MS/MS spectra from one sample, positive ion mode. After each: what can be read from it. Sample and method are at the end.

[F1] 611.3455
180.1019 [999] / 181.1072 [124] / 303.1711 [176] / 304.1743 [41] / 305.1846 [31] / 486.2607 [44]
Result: Likely formula C33H46N4O7 ([M+H]+, ion C33H47N4O7+). Class: Tetrapyrroles and derivatives. RT = 4.9 min.
Peak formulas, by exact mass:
- m/z 180.1019 C10H14NO2+
- m/z 303.1711 C17H23N2O3+

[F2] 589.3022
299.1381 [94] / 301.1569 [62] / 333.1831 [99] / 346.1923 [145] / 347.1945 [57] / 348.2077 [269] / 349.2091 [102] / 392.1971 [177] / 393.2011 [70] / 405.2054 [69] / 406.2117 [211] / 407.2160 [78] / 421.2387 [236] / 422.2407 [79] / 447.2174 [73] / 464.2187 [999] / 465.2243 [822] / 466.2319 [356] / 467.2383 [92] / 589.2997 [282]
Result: Likely formula C33H40N4O6 ([M+H]+, ion C33H41N4O6+). Class: Tetrapyrroles and derivatives. RT = 5.0 min.
Peak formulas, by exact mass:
- m/z 299.1381 C17H19N2O3+
- m/z 392.1971 C23H26N3O3+
- m/z 405.2054 C26H29O4+
- m/z 406.2117 C24H28N3O3+
- m/z 447.2174 C28H31O5+
- m/z 465.2243 C26H31N3O5+•
- m/z 466.2319 C26H32N3O5+
- m/z 589.2997 precursor
Ranked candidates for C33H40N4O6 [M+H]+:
- CC=C1C(=CC2=NC(=Cc3[nH]c(CC4NC(=O)C(CC)=C4C)c(C)c3CCC(=O)O)C(CCC(=O)O)=C2C)NC(=O)C1C (in silico), p=13%
- other, p=87%

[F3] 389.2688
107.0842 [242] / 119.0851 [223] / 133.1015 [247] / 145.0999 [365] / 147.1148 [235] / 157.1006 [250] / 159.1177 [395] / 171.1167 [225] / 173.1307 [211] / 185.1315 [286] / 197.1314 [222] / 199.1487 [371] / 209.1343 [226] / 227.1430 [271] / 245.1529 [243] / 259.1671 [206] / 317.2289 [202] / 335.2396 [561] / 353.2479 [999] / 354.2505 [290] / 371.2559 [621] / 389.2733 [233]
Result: [M+H-2H2O]+ of C24H40O6; probably CC(CCC(=O)O)C1CCC2C3C(O)C(O)C4CC(O)CCC4(C)C3CC(O)C12C or a near isomer. Class: Steroids and steroid derivatives. RT = 5.0 min.
Peak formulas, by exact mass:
- m/z 119.0851 C9H11+
- m/z 133.1015 C10H13+
- m/z 157.1006 C12H13+
- m/z 171.1167 C13H15+
- m/z 185.1315 C14H17+
- m/z 197.1314 C15H17+
- m/z 199.1487 C15H19+
- m/z 227.1430 C16H19O+
- m/z 245.1529 C16H21O2+
- m/z 353.2479 C24H33O2+ (2 H2O lost)
- m/z 371.2559 C24H35O3+ (H2O lost)
Ranked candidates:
- 3beta,7alpha,12alpha-Trihydroxychol-5-en-24-oic Acid, CC(CCC(=O)O)C1CCC2C3C(O)C=C4CC(O)CCC4(C)C3CC(O)C12C as [M+H-H2O]+, p=11%
- CC(CCC(=O)O)C1CCC2C3C(O)C(O)C4CC(O)CCC4(C)C3CC(O)C12C as [M+H-2H2O]+, p=5%
- CC(CCC(=O)O)C1CCC2C3C(=O)C(O)C4CC(O)CCC4(C)C3CCC12C as [M+H-H2O]+, p=4%
- other, p=80%

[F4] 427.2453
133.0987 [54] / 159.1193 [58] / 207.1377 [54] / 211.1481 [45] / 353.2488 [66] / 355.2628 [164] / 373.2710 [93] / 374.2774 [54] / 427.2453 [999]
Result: Tentative composition C24H36NaO5+. This scan alone may not settle the call. RT = 5.0 min.
Peak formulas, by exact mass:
- m/z 207.1377 C13H19O2+
- m/z 211.1481 C16H19+
- m/z 427.2453 precursor
Ranked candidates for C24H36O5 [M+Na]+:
- COC(=O)CC1C(Cc2cc(OC)c(C(C)C)c(OC)c2OC)=CCCC1(C)C, p=17%
- other, p=83%

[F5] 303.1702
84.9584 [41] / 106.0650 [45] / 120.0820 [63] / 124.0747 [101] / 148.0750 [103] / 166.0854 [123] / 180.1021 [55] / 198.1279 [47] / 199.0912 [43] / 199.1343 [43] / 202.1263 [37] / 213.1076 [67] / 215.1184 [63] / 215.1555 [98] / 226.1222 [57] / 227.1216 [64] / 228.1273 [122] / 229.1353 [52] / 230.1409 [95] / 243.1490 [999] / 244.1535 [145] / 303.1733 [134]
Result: Tentatively CCC1=C(C)C(=O)NC1=Cc1[nH]c(C)c(CCC(=O)O)c1C or a related isomer (C17H22N2O3, [M+H]+). Class: Tetrapyrroles and derivatives. RT = 5.2 min.
Peak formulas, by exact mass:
- m/z 106.0650 C7H8N+
- m/z 124.0747 C7H10NO+
- m/z 148.0750 C9H10NO+
- m/z 166.0854 C9H12NO2+
- m/z 180.1021 C10H14NO2+
- m/z 198.1279 C14H16N+
- m/z 215.1184 C13H15N2O+ (C4H8O2 lost)
- m/z 226.1222 C15H16NO+ (C2H7NO2 lost)
- m/z 243.1490 C15H19N2O+ (C2H4O2 lost)
- m/z 303.1733 precursor
Ranked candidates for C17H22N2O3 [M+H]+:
- CCC1=C(C)C(=O)NC1=Cc1[nH]c(C)c(CCC(=O)O)c1C, p=20%
- CCC1=C(CC)C(=Cc2[nH]cc(CCC(=O)O)c2C)NC1=O, p=4%
- CCC1=C(C)C(=O)NC1=Cc1cc(C)c(CCCC(=O)O)[nH]1, p=3%
- other, p=73%

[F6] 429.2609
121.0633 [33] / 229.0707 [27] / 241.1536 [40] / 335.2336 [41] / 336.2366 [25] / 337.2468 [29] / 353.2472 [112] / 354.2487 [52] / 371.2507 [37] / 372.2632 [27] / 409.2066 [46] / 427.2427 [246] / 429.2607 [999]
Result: Composition C24H38NaO5+; not identified further. This scan alone may not settle the call. RT = 5.2 min

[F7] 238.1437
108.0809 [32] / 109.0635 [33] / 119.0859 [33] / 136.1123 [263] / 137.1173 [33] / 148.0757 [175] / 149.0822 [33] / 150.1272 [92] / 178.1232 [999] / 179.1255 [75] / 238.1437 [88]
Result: Likely formula C13H19NO3 ([M+H]+, ion C13H20NO3+). RT = 5.3 min.
Peak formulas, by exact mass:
- m/z 136.1123 C9H14N+
- m/z 148.0757 C9H10NO+ (C4H10O2 lost)
- m/z 150.1272 C10H16N+ (C3H4O3 lost)
- m/z 178.1232 C11H16NO+ (C2H4O2 lost)
- m/z 238.1437 precursor

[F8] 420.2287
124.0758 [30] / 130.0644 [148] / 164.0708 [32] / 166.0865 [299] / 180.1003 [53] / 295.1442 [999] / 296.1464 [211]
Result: Tentative composition C25H30N3O3+. RT = 5.4 min.
Peak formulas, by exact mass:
- m/z 130.0644 C9H8N+
- m/z 166.0865 C9H12NO2+
- m/z 295.1442 C18H19N2O2+

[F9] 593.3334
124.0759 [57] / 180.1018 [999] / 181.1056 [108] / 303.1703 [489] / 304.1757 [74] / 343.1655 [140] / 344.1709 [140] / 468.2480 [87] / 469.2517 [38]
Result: Tentatively Urobilinogen, CCC1=C(C)C(Cc2[nH]c(Cc3[nH]c(CC4NC(=O)C(C)=C4CC)c(C)c3CCC(=O)O)c(CCC(=O)O)c2C)NC1=O (C33H44N4O6, [M+H]+). Class: Tetrapyrroles and derivatives. RT = 5.6 min.
Peak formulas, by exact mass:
- m/z 124.0759 C7H10NO+
- m/z 180.1018 C10H14NO2+
- m/z 303.1703 C17H23N2O3+
- m/z 343.1655 C19H23N2O4+
- m/z 468.2480 C26H34N3O5+
Ranked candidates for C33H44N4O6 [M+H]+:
- Urobilinogen, CCC1=C(C)C(Cc2[nH]c(Cc3[nH]c(CC4NC(=O)C(C)=C4CC)c(C)c3CCC(=O)O)c(CCC(=O)O)c2C)NC1=O, p=65%
- CCC1=C(C)C(Cc2[nH]c(Cc3[nH]c(CC4NC(=O)C(CC)=C4C)c(C)c3CCC(=O)O)c(CCC(=O)O)c2C)NC1=O, p=6%
- other, p=29%

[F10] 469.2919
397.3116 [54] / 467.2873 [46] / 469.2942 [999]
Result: Tentative composition C27H42NaO5+. This scan alone may not settle the call. RT = 5.9 min

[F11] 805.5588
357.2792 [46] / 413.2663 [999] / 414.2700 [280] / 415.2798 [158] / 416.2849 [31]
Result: Tentatively CC(CCC(=O)O)C1CCC2C3C(O)CC4CC(OC(=O)CCC(C)C5CCC6C7C(O)CC8CC(O)CCC8(C)C7CC(O)C56C)CCC4(C)C3CCC12C or a related isomer (C48H78O8, [M+Na]+). This ion alone may not settle the call. RT = 6.3 min.
Peak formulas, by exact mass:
- m/z 357.2792 C24H37O2+
- m/z 415.2798 C24H40NaO4+

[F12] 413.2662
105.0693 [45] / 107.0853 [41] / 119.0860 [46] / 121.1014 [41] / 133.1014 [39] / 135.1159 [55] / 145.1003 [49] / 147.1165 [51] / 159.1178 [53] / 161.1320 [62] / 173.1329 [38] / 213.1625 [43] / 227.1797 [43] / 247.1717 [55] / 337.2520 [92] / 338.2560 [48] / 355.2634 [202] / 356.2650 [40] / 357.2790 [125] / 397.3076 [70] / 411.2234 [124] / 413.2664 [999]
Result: Likely formula C24H38O4 ([M+Na]+, ion C24H38NaO4+). Class: Steroids and steroid derivatives. RT = 6.4 min.
Peak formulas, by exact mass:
- m/z 105.0693 C8H9+
- m/z 107.0853 C8H11+
- m/z 119.0860 C9H11+
- m/z 121.1014 C9H13+
- m/z 133.1014 C10H13+
- m/z 135.1159 C10H15+
- m/z 145.1003 C11H13+
- m/z 147.1165 C11H15+
- m/z 161.1320 C12H17+
- m/z 173.1329 C13H17+
- m/z 227.1797 C17H23+
- m/z 337.2520 C24H33O+ (H5NaO3 lost)
- m/z 355.2634 C24H35O2+ (H3NaO2 lost)
- m/z 413.2664 precursor
Ranked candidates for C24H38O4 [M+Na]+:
- Apocholic acid, CC(CCC(=O)O)C1CCC2=C3CCC4CC(O)CCC4(C)C3CC(O)C21C, p=30%
- 3a,7k-chenodeoxy-cholic-acid, CC(CCC(=O)O)C1CCC2C3C(=O)CC4CC(O)CCC4(C)C3CCC12C, p=17%
- 7alpha,12alpha-Dihydroxy-5beta-chol-3-en-24-oic Acid, CC(CCC(=O)O)C1CCC2C3C(O)CC4C=CCCC4(C)C3CC(O)C12C, p=3%
- other, p=50%

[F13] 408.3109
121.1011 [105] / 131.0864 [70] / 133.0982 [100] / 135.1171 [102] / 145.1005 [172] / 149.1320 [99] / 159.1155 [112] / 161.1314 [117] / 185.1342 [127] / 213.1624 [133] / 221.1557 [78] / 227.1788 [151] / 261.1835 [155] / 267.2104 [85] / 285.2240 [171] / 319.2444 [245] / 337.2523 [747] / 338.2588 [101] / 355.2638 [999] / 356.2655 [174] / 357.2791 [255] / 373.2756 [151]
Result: Tentatively 7alpha-hydroxy-3-oxo-5beta-cholan-24-oate, CC(CCC(=O)O)C1CCC2C3C(O)CC4CC(=O)CCC4(C)C3CCC12C or a related isomer (C24H38O4, [M+NH4]+). Class: Steroids and steroid derivatives. RT = 6.4 min.
Peak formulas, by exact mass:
- m/z 121.1011 C9H13+
- m/z 135.1171 C10H15+
- m/z 145.1005 C11H13+
- m/z 149.1320 C11H17+
- m/z 161.1314 C12H17+
- m/z 261.1835 C17H25O2+
- m/z 337.2523 C24H33O+ (H9NO3 lost)
- m/z 338.2588 C24H34O+•
- m/z 355.2638 C24H35O2+ (2 H2O + NH3 lost)
Ranked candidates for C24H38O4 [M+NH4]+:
- 7alpha-hydroxy-3-oxo-5beta-cholan-24-oate, CC(CCC(=O)O)C1CCC2C3C(O)CC4CC(=O)CCC4(C)C3CCC12C, p=41%
- 12alpha-hydroxy-3-oxo-5beta-cholan-24-oate, CC(CCC(=O)O)C1CCC2C3CCC4CC(=O)CCC4(C)C3CC(O)C12C, p=24%
- 3beta-Hydroxy-11-oxo-5beta-cholan-24-oic Acid, CC(CCC(=O)O)C1CCC2C3CCC4CC(O)CCC4(C)C3C(=O)CC12C, p=6%
- CC(CCC(=O)O)C1CCC2C3CC(=O)C4CC(O)CCC4(C)C3CCC12C, p=5%
- other, p=24%

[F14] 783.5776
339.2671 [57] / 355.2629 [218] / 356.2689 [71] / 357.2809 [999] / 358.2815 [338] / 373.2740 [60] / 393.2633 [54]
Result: Composition C48H79O8+; not identified further. This scan alone may not settle the call. RT = 6.4 min

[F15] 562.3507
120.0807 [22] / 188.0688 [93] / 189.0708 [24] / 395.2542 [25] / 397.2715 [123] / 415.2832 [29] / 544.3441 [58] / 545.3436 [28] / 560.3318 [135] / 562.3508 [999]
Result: Composition C33H49NNaO5+; not identified further. Class: Steroids and steroid derivatives. RT = 6.6 min.
Peak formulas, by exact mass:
- m/z 120.0807 C8H10N+
- m/z 188.0688 C9H11NNaO2+
- m/z 395.2542 C24H36NaO3+
- m/z 562.3508 precursor

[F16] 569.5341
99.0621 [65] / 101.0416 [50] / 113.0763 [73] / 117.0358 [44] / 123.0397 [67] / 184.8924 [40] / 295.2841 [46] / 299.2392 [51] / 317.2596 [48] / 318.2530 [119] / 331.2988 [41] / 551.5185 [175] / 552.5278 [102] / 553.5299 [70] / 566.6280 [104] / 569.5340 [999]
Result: Likely inorganic or metal-containing ion. This scan alone may not settle the call. RT = 8.6 min

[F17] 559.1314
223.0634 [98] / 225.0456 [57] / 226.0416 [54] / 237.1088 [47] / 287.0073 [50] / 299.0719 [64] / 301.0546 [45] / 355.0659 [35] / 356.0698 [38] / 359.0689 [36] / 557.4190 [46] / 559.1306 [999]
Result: Likely formula C25H26N4O7S2 ([M+H]+, ion C25H27N4O7S2+). This scan alone may not settle the call. RT = 8.6 min.
Peak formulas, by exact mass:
- m/z 223.0634 C8H15O5S+
- m/z 225.0456 C4H9N4O7+
- m/z 356.0698 C17H14N3O4S+
- m/z 559.1306 precursor
Ranked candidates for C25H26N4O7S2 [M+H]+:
- COc1cccc(C=NNC(=O)C2CN(S(=O)(=O)c3ccccc3)CCN2S(=O)(=O)c2ccccc2)c1O, p=26%
- COc1cc(C=NNC(=O)C2CN(S(=O)(=O)c3ccccc3)CCN2S(=O)(=O)c2ccccc2)ccc1O, p=7%
- other, p=67%

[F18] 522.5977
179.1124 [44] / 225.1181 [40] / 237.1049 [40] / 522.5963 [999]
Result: Tentative composition C36H76N+. RT = 9.3 min

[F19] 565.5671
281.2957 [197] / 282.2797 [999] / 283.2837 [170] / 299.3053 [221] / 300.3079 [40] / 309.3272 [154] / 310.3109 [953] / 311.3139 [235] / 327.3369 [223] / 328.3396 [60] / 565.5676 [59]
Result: [M+H]+ of C36H72N2O2; probably N-[2-(hexadecanoylamino)ethyl]octadecanamide, CCCCCCCCCCCCCCCCCC(=O)NCCNC(=O)CCCCCCCCCCCCCCC or a near isomer. Class: Fatty Acyls. RT = 10.2 min.
Peak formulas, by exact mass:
- m/z 281.2957 C18H37N2+
- m/z 282.2797 C18H36NO+
- m/z 299.3053 C18H39N2O+
- m/z 309.3272 C20H41N2+
- m/z 310.3109 C20H40NO+
- m/z 327.3369 C20H43N2O+
- m/z 565.5676 precursor
Ranked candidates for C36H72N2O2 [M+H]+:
- N-[2-(hexadecanoylamino)ethyl]octadecanamide, CCCCCCCCCCCCCCCCCC(=O)NCCNC(=O)CCCCCCCCCCCCCCC, p=73%
- other, p=27%

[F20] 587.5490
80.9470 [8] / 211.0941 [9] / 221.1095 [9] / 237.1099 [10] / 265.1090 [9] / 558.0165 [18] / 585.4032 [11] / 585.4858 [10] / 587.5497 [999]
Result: Composition C36H72N2NaO2+; not identified further. This ion alone may not settle the call. RT = 10.3 min

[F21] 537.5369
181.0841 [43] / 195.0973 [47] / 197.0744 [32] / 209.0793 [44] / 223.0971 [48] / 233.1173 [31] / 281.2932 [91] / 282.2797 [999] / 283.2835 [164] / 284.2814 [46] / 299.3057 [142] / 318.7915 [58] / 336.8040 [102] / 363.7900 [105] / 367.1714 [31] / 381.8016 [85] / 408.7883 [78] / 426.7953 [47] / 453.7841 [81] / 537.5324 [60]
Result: Tentatively N-[2-(hexadecanoylamino)ethyl]hexadecanamide, CCCCCCCCCCCCCCCC(=O)NCCNC(=O)CCCCCCCCCCCCCCC or a related isomer (C34H68N2O2, [M+H]+). Class: Fatty Acyls. RT = 10.3 min.
Peak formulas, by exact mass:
- m/z 282.2797 C18H36NO+
- m/z 299.3057 C18H39N2O+
- m/z 537.5324 precursor
Ranked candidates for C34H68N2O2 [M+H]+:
- N-[2-(hexadecanoylamino)ethyl]hexadecanamide, CCCCCCCCCCCCCCCC(=O)NCCNC(=O)CCCCCCCCCCCCCCC, p=64%
- other, p=36%

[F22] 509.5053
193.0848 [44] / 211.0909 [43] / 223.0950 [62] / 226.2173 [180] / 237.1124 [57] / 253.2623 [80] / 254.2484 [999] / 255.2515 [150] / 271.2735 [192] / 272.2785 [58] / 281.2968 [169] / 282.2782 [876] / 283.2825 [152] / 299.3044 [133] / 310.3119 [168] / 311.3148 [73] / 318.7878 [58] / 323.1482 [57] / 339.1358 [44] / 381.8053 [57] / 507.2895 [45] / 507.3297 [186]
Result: Likely formula C32H64N2O2 ([M+H]+, ion C32H65N2O2+). Class: Fatty Acyls. This scan alone may not settle the call. RT = 10.8 min.
Peak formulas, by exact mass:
- m/z 254.2484 C16H32NO+
- m/z 271.2735 C16H35N2O+
- m/z 282.2782 C18H36NO+
- m/z 299.3044 C18H39N2O+
Ranked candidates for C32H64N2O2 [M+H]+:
- N-[2-(tetradecanoylamino)ethyl]hexadecanamide, CCCCCCCCCCCCCCCC(=O)NCCNC(=O)CCCCCCCCCCCCC, p=45%
- other, p=55%

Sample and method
Species: Acinonyx jubatus
Acquired on: maXis
This injection: method: C18 positive ESI maXis; health: healthy; material: feces; time: Pre-transition; treatment: diet change to new meat diet
Project: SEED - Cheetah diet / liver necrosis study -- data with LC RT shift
